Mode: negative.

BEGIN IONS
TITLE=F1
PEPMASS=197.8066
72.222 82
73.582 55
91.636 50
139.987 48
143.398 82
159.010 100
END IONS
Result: Reads as inorganic or metal-containing ion. This scan alone may not settle the call. Confidence 0.78. Retention 0.7 min. Energy setting: 45.

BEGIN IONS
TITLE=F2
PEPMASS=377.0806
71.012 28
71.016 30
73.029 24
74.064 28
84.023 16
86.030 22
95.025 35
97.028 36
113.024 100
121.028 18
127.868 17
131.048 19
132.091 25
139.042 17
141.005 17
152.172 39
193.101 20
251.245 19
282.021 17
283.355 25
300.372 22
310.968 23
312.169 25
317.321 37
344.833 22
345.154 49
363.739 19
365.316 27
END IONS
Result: By mass alone: 73.029 C3H5O2-. Formula: undetermined. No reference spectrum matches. Retention 0.7 min. Energy setting: 45.

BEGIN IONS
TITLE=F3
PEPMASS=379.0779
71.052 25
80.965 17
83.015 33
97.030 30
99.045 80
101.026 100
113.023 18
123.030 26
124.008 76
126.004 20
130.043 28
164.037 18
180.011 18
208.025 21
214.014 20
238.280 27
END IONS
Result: By mass alone: 83.015 C4H3O2-. Candidate ion formulas, none certain: C17H19N2O4S2-, score 0.12. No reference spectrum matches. Retention 0.7 min. Energy setting: 45.

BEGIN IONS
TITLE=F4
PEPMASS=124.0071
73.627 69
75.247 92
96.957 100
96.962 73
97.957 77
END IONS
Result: Tentative composition C2H6NO3S-. Much of the strong signal is not assigned to this ion. Retention 0.8 min. Energy setting: 45.

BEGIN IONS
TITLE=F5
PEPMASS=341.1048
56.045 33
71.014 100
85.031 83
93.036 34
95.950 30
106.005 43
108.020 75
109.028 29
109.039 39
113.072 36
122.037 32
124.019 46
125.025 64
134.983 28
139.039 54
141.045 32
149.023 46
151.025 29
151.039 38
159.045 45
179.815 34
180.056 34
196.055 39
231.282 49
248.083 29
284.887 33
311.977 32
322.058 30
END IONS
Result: By mass alone: 113.072 C5H9N2O-, 85.031 C4H5O2-, 71.014 C3H3O2-. Formula: undetermined. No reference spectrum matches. Retention 0.8 min. Energy setting: 45.

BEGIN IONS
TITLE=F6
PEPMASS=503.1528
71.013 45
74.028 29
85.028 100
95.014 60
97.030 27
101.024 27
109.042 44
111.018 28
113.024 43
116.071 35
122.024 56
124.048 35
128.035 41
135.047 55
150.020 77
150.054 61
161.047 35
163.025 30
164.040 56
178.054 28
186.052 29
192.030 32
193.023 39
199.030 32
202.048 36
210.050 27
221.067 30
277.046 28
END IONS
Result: By mass alone: 116.071 C5H10NO2-, 95.014 C5H3O2-, 71.013 C3H3O2-. Formula: undetermined. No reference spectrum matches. Retention 0.8 min. Energy setting: 45.

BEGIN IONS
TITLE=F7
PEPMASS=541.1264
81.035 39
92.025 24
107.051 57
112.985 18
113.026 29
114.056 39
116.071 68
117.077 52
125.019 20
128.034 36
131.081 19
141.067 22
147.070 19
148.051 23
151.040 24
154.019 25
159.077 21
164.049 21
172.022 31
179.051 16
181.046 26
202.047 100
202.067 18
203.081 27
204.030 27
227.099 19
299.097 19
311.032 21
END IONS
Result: By mass alone: 116.071 C5H10NO2-, 114.056 C5H8NO2-. Candidate ion formulas, none certain: C21H25N4O11S-, score 0.09. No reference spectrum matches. Retention 0.8 min. Energy setting: 45.

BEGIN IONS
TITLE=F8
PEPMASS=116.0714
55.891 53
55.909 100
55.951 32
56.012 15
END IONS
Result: Tentative composition C5H10NO2-. Much of the strong signal is not assigned to this ion. Retention 0.9 min. Energy setting: 45.

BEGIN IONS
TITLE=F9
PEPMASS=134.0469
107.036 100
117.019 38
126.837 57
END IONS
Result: Likely formula C5H5N5 ([M-H]-, ion C5H4N5-). Confidence 0.96. Retention 1.1 min. Energy setting: 45.
Fragment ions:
  m/z 107.036 C4H3N4- loss of HCN
Possible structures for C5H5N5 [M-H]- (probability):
  Adenine, Nc1nc[nH]c2ncnc1-2 (49%)
  4,5-diisocyano-4,5-dihydro-1H-imidazol-2-amine, [C-]#[N+]C1N=C(N)NC1[N+]#[C-] (4%)
  1H-Pyrazolo[3,4-d]pyrimidin-4-amine, Nc1ncnc2[nH]ncc12 (4%)
  none of these (43%)

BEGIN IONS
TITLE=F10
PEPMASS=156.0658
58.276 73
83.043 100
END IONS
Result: Tentative composition C7H10NO3-. Another ion of the same compound would help confirm this. Much of the strong signal is not assigned to this ion. Retention 1.6 min. Energy setting: 45.

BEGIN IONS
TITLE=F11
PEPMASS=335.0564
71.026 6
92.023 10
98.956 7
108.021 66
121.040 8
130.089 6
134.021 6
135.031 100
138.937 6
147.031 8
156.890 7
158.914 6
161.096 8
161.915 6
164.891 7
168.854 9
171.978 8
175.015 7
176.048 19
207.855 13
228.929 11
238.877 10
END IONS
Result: By mass alone: 71.026 C2H3N2O-. Candidate ion formulas, none certain: C11H15N2O8S-, score 0.20. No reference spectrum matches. Retention 1.6 min. Energy setting: 45.

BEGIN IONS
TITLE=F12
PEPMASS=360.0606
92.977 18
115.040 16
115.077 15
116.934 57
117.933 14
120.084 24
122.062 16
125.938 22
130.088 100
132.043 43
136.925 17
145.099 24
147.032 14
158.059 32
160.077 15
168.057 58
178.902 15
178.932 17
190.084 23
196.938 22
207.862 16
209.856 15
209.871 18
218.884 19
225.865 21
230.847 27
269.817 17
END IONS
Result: By mass alone: 122.062 C7H8NO-, 115.040 C5H7O3-. Formula: undetermined. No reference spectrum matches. The spectrum may be mixed. Retention 1.7 min. Energy setting: 45.

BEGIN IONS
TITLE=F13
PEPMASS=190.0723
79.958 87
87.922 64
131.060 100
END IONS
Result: Tentative composition C7H12NO5-. Much of the strong signal is not assigned to this ion. Retention 2.1 min. Energy setting: 45.

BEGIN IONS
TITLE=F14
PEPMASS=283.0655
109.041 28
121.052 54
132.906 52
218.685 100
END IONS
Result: Tentative composition C14H11N4OS-. Much of the strong signal is not assigned to this ion. Retention 2.1 min. Energy setting: 45.

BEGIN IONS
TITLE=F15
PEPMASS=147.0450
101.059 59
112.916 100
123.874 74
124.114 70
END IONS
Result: Tentative composition C9H7O2-. Much of the strong signal is not assigned to this ion. Retention 2.5 min. Energy setting: 45.

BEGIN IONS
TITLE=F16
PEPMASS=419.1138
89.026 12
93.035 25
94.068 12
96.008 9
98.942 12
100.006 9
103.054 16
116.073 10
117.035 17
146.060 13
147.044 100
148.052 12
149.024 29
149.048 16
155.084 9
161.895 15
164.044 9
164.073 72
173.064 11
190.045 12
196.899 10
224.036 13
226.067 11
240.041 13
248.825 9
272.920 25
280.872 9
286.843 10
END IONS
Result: By mass alone: 116.073 C5H10NO2-. Formula: undetermined. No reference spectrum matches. Retention 2.6 min. Energy setting: 45.

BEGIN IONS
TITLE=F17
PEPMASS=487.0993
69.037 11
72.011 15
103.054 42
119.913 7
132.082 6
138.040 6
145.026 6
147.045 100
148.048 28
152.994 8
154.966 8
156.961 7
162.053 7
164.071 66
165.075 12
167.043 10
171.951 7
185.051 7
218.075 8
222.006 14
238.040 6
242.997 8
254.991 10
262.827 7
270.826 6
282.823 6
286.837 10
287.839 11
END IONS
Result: By mass alone: 132.082 C9H10N-. Candidate ion formulas, none certain: C14H25N4O11P2-, score 0.27; C19H23N2O11S-, score 0.11. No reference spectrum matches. Retention 2.6 min. Energy setting: 45.

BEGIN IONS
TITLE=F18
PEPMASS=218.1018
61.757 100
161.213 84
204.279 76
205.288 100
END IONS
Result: Tentative composition C9H16NO5-. Another ion of the same compound would help confirm this. Much of the strong signal is not assigned to this ion. Retention 2.7 min. Energy setting: 45.

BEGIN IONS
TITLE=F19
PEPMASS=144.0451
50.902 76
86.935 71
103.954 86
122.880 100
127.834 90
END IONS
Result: Tentative composition C9H6NO-. Much of the strong signal is not assigned to this ion. Retention 2.9 min. Energy setting: 45.

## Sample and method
Instrument: Waters SYNAPT G2-S
